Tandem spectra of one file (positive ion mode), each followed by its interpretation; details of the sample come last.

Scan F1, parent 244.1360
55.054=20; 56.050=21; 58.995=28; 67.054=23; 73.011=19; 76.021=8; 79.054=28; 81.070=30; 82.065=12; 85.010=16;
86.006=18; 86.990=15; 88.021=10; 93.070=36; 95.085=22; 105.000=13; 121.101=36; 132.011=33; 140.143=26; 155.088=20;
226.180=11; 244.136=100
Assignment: Likely formula C12H21NO2S ([M+H]+, ion C12H22NO2S+). It comes off at 5.5 min.
Peak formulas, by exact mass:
244.136 C12H22NO2S+ (precursor)
155.088 C9H15S+ (C3H7NO2 lost)
140.143 C9H18N+
132.011 C4H6NO2S+
121.101 C9H13+
105.000 C3H5O2S+
95.085 C7H11+
93.070 C7H9+
88.021 C3H6NS+
86.990 C3H3OS+
86.006 C3H4NS+
85.010 C4H5S+
82.065 C5H8N+
81.070 C6H9+
79.054 C6H7+
76.021 C2H6NS+
73.011 C3H5S+
67.054 C5H7+
58.995 C2H3S+
56.050 C3H6N+
55.054 C4H7+
Ranked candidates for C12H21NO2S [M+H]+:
CCCCCC=CCC1NC(C(=O)O)CS1 (in silico) 17%
CC(C)=CCCC(C)C1NC(C(=O)O)CS1 4%
other 79%

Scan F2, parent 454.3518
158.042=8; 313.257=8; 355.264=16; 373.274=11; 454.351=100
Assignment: Ion formula probably C26H48NO5+. It comes off at 6.2 min.
Peak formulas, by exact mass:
454.351 C26H48NO5+ (precursor)
373.274 C24H37O3+ (C2H11NO2 lost)
355.264 C24H35O2+ (C2H13NO3 lost)

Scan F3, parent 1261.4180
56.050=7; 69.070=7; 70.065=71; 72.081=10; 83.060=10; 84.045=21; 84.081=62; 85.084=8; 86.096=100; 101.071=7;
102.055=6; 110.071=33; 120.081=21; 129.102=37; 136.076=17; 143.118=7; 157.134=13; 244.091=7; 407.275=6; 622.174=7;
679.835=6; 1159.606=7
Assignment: By mass alone: 157.134 C8H17N2O+, 143.118 C7H15N2O+, 136.076 C8H10NO+, 129.102 C6H13N2O+, 120.081 C8H10N+, 110.071 C5H8N3+, 102.055 C4H8NO2+, 101.071 C4H9N2O+, 86.096 C5H12N+, 84.081 C5H10N+, 84.045 C4H6NO+, 83.060 C4H7N2+, 72.081 C4H10N+, 70.065 C4H8N+, 69.070 C5H9+, 56.050 C3H6N+. Possible markers: 136.076 (tyrosine immonium), 120.081 (phenylalanine immonium), 110.071 (histidine immonium). It comes off at 5.4 min.

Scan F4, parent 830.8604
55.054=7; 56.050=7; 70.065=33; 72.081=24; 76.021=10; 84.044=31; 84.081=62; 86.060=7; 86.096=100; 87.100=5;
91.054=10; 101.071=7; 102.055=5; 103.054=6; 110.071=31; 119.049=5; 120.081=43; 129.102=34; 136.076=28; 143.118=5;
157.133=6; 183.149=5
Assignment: By mass alone: 157.133 C8H17N2O+, 136.076 C8H10NO+, 129.102 C6H13N2O+, 120.081 C8H10N+, 110.071 C5H8N3+, 103.054 C8H7+, 102.055 C4H8NO2+, 101.071 C4H9N2O+, 91.054 C7H7+, 86.096 C5H12N+, 86.060 C4H8NO+, 84.081 C5H10N+, 84.044 C4H6NO+, 72.081 C4H10N+, 70.065 C4H8N+, 56.050 C3H6N+, 55.054 C4H7+. Possible markers: 136.076 (tyrosine immonium), 120.081 (phenylalanine immonium), 110.071 (histidine immonium). It comes off at 5.5 min.

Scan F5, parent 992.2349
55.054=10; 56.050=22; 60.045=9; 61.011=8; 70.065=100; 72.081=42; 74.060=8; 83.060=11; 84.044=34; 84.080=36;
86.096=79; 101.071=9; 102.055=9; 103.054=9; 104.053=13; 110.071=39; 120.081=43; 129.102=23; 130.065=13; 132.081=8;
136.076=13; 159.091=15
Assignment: By mass alone: 159.091 C10H11N2+, 136.076 C8H10NO+, 132.081 C9H10N+, 130.065 C9H8N+, 129.102 C6H13N2O+, 120.081 C8H10N+, 110.071 C5H8N3+, 103.054 C8H7+, 102.055 C4H8NO2+, 101.071 C4H9N2O+, 86.096 C5H12N+, 84.080 C5H10N+, 84.044 C4H6NO+, 83.060 C4H7N2+, 74.060 C3H8NO+, 72.081 C4H10N+, 70.065 C4H8N+, 60.045 C2H6NO+, 56.050 C3H6N+, 55.054 C4H7+. Possible markers: 159.091 (tryptophan immonium), 120.081 (phenylalanine immonium), 110.071 (histidine immonium). It comes off at 5.6 min.

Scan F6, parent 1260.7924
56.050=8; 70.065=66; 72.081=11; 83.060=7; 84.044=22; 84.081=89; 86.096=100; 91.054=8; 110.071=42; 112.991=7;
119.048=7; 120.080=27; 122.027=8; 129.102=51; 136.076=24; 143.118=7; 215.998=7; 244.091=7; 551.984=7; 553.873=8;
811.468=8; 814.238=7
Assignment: By mass alone: 143.118 C7H15N2O+, 136.076 C8H10NO+, 129.102 C6H13N2O+, 120.080 C8H10N+, 91.054 C7H7+, 86.096 C5H12N+, 84.081 C5H10N+, 84.044 C4H6NO+, 83.060 C4H7N2+, 72.081 C4H10N+, 70.065 C4H8N+, 56.050 C3H6N+. Possible markers: 136.076 (tyrosine immonium), 120.080 (phenylalanine immonium), 86.096 (leucine or isoleucine immonium). It comes off at 5.4 min.

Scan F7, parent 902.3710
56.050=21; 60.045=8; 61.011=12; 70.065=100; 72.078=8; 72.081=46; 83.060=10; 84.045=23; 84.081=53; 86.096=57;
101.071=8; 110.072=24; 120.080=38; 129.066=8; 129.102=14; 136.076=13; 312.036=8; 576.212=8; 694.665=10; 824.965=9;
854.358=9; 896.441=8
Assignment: By mass alone: 136.076 C8H10NO+, 129.102 C6H13N2O+, 129.066 C5H9N2O2+, 120.080 C8H10N+, 101.071 C4H9N2O+, 86.096 C5H12N+, 84.081 C5H10N+, 84.045 C4H6NO+, 83.060 C4H7N2+, 72.081 C4H10N+, 70.065 C4H8N+, 60.045 C2H6NO+, 56.050 C3H6N+. Possible markers: 120.080 (phenylalanine immonium), 86.096 (leucine or isoleucine immonium), 84.081 (lysine or pipecolate immonium). It comes off at 5.6 min.

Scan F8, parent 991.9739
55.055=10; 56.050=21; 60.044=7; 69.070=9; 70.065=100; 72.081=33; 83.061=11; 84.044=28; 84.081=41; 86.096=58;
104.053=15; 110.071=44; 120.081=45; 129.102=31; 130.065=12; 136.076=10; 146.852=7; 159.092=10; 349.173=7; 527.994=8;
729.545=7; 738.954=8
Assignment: By mass alone: 159.092 C10H11N2+, 136.076 C8H10NO+, 130.065 C9H8N+, 129.102 C6H13N2O+, 120.081 C8H10N+, 110.071 C5H8N3+, 86.096 C5H12N+, 84.081 C5H10N+, 84.044 C4H6NO+, 83.061 C4H7N2+, 72.081 C4H10N+, 70.065 C4H8N+, 69.070 C5H9+, 60.044 C2H6NO+, 56.050 C3H6N+, 55.055 C4H7+. Possible markers: 120.081 (phenylalanine immonium), 110.071 (histidine immonium), 86.096 (leucine or isoleucine immonium). It comes off at 5.6 min.

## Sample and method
Organism or sample type: Mus musculus
Instrument: Q Exactive
Preparation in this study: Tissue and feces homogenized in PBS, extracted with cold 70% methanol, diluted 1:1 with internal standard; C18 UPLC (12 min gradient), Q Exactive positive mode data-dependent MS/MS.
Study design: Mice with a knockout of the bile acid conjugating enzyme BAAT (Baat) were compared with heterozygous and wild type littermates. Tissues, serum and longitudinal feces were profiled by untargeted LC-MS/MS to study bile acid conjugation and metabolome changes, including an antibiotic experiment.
Extract: 70% methanol
Genotype: Baat knockout
Material: feces
Project: BAAT knockout mouse metabolome
